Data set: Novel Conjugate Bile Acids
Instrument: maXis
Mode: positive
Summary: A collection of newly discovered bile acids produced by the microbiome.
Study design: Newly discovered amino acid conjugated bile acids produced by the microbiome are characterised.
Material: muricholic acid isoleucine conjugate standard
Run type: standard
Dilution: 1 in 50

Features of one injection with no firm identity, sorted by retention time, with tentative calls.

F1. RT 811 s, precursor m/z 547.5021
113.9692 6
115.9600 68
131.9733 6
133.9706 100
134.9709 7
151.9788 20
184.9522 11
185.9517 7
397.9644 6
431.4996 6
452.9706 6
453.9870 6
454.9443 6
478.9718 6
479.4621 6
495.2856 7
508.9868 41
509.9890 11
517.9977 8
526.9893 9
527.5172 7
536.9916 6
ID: Reads as inorganic or metal-containing ion.

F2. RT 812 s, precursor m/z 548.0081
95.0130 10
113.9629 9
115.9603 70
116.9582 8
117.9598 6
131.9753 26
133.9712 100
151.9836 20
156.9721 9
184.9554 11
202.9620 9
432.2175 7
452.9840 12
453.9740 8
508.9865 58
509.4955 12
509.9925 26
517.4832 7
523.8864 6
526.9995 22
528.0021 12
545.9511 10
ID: Reads as inorganic or metal-containing ion.

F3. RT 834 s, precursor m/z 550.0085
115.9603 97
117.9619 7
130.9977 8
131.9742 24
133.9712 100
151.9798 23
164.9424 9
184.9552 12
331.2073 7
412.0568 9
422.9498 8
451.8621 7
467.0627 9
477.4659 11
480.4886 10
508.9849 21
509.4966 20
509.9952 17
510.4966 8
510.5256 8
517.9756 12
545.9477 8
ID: Reads as inorganic or metal-containing ion.
